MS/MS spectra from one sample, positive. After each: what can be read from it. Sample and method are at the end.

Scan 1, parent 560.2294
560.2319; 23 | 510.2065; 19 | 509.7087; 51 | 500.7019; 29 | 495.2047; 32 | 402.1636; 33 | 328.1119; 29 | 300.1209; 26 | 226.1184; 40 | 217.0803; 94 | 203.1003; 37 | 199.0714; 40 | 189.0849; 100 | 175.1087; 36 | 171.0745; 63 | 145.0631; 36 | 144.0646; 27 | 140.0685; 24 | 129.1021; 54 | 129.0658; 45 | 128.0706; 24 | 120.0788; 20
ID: Low-mass fragments fit 144.0646 C6H10NO3+. No formula scored well. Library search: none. Observed at 3.2 min.

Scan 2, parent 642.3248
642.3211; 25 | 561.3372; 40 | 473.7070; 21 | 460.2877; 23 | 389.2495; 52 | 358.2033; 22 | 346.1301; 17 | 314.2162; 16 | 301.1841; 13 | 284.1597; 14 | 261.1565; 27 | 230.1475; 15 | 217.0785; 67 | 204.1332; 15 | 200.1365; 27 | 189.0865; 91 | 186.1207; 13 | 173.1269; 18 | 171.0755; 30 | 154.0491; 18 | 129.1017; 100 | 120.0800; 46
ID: Low-mass fragments fit 120.0800 C8H10N+. Often a marker: 120.0800 (phenylalanine immonium); isomers are possible. No formula scored well. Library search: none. Observed at 2.9 min.

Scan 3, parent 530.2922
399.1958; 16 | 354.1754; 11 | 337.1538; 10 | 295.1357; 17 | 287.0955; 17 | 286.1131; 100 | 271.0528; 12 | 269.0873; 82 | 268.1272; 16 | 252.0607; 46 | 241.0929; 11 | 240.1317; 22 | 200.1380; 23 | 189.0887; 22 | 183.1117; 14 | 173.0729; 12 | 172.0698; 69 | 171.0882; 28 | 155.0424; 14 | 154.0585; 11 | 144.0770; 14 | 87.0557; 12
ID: C22H40N7O8+; most likely C22H39N7O8 as [M+H]+. No structure assigned. Class: Polypeptides. This scan alone may not settle the call. Observed at 2.9 min.
Peak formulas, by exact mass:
- m/z 87.0557 C3H7N2O+
- m/z 144.0770 C5H10N3O2+
- m/z 171.0882 C6H11N4O2+
- m/z 183.1117 C9H15N2O2+
- m/z 189.0887 C8H9N6+
- m/z 200.1380 C9H18N3O2+
- m/z 269.0873 C10H13N4O5+
- m/z 286.1131 C10H16N5O5+
- m/z 354.1754 C15H24N5O5+
- m/z 399.1958 C16H27N6O6+

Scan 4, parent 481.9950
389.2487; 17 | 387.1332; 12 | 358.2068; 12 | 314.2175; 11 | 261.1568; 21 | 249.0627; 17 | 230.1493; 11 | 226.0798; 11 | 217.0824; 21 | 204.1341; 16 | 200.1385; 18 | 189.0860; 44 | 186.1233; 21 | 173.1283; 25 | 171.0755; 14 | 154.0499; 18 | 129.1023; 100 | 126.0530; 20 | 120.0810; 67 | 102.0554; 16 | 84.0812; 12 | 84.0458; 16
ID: Low-mass fragments fit 171.0755 C7H11N2O3+, 120.0810 C8H10N+, 102.0554 C4H8NO2+, 84.0812 C5H10N+. Often a marker: 120.0810 (phenylalanine immonium); isomers are possible. No formula scored well. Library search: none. Observed at 2.9 min.

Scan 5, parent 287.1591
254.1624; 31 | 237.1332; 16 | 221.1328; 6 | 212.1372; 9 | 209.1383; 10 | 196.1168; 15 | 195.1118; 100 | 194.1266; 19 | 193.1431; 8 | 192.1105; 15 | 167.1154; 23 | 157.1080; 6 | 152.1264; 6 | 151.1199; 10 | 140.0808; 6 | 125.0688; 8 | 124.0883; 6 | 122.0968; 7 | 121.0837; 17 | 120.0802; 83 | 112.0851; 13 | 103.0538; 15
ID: Low-mass fragments fit 122.0968 C8H12N+, 120.0802 C8H10N+, 103.0538 C8H7+. Often a marker: 120.0802 (phenylalanine immonium); isomers are possible. Formula candidates: C13H23N2O5+, score 0.19. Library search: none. Observed at 2.5 min.

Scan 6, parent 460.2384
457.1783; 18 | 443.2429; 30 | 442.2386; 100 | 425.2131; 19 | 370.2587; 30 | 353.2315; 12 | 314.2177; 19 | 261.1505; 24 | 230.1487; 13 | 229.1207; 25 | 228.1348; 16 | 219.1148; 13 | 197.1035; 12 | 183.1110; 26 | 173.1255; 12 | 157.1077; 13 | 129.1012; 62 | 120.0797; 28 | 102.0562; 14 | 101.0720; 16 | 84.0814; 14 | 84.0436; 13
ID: Low-mass fragments fit 84.0814 C5H10N+, 84.0436 C4H6NO+. No formula scored well. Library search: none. Observed at 2.9 min.

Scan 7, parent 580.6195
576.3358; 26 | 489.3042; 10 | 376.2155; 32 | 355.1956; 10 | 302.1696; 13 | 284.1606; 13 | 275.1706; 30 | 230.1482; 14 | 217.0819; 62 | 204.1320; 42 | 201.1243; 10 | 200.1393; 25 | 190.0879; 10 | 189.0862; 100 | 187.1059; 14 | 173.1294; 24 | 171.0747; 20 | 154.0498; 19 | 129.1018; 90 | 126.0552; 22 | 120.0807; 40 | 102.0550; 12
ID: Low-mass fragments fit 126.0552 C6H8NO2+, 120.0807 C8H10N+, 102.0550 C4H8NO2+. Often a marker: 120.0807 (phenylalanine immonium); isomers are possible. No formula scored well. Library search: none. Observed at 2.9 min.

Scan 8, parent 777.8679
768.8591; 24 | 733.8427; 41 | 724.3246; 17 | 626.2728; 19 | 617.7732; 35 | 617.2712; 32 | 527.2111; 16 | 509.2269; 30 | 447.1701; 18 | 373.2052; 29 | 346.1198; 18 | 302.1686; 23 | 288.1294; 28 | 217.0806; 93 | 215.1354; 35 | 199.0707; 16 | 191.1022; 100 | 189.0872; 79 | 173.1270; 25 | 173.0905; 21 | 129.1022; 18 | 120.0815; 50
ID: Low-mass fragments fit 120.0815 C8H10N+. Often a marker: 120.0815 (phenylalanine immonium); isomers are possible. No formula scored well. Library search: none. Observed at 3.2 min.

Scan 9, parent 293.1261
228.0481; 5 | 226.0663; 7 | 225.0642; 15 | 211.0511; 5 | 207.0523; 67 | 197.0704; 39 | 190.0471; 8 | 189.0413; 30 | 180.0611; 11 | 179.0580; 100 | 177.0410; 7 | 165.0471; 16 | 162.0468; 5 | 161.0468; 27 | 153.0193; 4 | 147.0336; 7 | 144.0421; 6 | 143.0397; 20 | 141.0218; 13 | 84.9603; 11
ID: Likely metal adduct ion. Observed at 0.5 min.

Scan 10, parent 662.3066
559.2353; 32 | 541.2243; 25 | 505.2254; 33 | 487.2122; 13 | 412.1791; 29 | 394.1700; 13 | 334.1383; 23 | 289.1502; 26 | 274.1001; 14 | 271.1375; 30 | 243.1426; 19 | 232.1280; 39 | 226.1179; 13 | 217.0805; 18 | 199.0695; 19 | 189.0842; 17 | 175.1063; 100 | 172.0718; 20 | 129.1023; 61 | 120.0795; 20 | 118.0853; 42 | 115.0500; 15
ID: Low-mass fragments fit 118.0853 C5H12NO2+. No formula scored well. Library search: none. Observed at 3.1 min.

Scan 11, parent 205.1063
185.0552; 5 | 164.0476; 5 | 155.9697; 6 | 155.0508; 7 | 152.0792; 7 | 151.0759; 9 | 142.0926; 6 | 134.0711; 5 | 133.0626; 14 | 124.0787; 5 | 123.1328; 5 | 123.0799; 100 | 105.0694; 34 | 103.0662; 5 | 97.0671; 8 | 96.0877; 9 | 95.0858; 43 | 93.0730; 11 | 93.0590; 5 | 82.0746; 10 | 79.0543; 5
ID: C9H17O5+; most likely C9H16O5 as [M+H]+. No structure assigned. Observed at 1.4 min.
Peak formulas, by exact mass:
- m/z 79.0543 C6H7+
- m/z 95.0858 C7H11+
- m/z 105.0694 C8H9+
- m/z 123.0799 C8H11O+ (loss of CH6O4)
- m/z 151.0759 C9H11O2+ (loss of 3 H2O)

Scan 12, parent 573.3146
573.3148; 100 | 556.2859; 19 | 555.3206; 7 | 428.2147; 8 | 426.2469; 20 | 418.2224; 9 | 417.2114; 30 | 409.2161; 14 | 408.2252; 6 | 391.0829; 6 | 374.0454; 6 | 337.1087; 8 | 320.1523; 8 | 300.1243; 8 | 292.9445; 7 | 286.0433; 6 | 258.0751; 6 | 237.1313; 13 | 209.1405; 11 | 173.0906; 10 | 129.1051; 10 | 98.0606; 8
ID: [M+H]+ of C27H40N8O6; a weak lead is NC(N)=NCCCC(N)C(=O)N1CCCC1C(=O)N1CCCC1C(=O)NCC(=O)NC(Cc1ccccc1)C(=O)O or something close to it. This scan alone may not settle the call. Observed at 2.5 min.
Peak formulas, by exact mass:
- m/z 98.0606 C5H8NO+
- m/z 337.1087 C20H17O5+
- m/z 409.2161 C18H29N6O5+
- m/z 417.2114 C21H29N4O5+
- m/z 428.2147 C23H30N3O5+
- m/z 556.2859 C27H38N7O6+ (loss of NH3)
- m/z 573.3148 C27H41N8O6+ precursor
Possible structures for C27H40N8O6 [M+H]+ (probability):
- NC(N)=NCCCC(N)C(=O)N1CCCC1C(=O)N1CCCC1C(=O)NCC(=O)NC(Cc1ccccc1)C(=O)O: 68%
- other: 32%

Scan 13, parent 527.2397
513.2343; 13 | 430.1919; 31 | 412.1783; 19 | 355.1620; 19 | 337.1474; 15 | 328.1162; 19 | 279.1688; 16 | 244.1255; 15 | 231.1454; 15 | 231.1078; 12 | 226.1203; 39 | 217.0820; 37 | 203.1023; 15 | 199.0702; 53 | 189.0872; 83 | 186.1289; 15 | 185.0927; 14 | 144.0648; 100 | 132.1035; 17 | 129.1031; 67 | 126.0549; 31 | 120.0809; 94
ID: Low-mass fragments fit 144.0648 C6H10NO3+, 129.1031 C6H13N2O+, 120.0809 C8H10N+. Often a marker: 120.0809 (phenylalanine immonium); isomers are possible. No formula scored well. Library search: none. Observed at 3.1 min.

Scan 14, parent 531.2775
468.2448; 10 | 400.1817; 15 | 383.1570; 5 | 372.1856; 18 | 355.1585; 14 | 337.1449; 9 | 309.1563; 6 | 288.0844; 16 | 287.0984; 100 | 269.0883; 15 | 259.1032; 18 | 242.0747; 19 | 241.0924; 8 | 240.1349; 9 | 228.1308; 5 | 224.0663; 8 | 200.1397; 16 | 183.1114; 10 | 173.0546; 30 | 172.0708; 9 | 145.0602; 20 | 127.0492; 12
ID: C22H39N6O9+; most likely C22H38N6O9 as [M+H]+. No structure assigned. This scan alone may not settle the call. Observed at 3.0 min.
Peak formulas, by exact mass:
- m/z 127.0492 C5H7N2O2+
- m/z 145.0602 C5H9N2O3+
- m/z 172.0708 C6H10N3O3+
- m/z 173.0546 C6H9N2O4+
- m/z 183.1114 C9H15N2O2+
- m/z 200.1397 C9H18N3O2+
- m/z 224.0663 C9H10N3O4+
- m/z 228.1308 C5H18N5O5+
- m/z 269.0883 C10H13N4O5+
- m/z 287.0984 C10H15N4O6+
- m/z 372.1856 C15H26N5O6+
- m/z 400.1817 C16H26N5O7+
- m/z 468.2448 C21H34N5O7+ (loss of CH5NO2)

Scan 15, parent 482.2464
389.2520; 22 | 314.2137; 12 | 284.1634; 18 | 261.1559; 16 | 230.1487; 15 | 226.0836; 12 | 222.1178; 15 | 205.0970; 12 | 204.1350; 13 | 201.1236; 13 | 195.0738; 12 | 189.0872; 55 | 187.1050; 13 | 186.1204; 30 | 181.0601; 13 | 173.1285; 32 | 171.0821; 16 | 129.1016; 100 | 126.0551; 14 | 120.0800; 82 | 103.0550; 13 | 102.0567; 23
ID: Low-mass fragments fit 126.0551 C6H8NO2+, 120.0800 C8H10N+, 103.0550 C8H7+. Often a marker: 120.0800 (phenylalanine immonium); isomers are possible. No formula scored well. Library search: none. Observed at 2.8 min.

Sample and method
Species: Mus musculus
Instrument: impact
Extract: methanol-water (1:1)
Health: colorectal cancer
Method: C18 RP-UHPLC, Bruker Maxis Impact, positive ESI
Material: caecum tissue
Dataset: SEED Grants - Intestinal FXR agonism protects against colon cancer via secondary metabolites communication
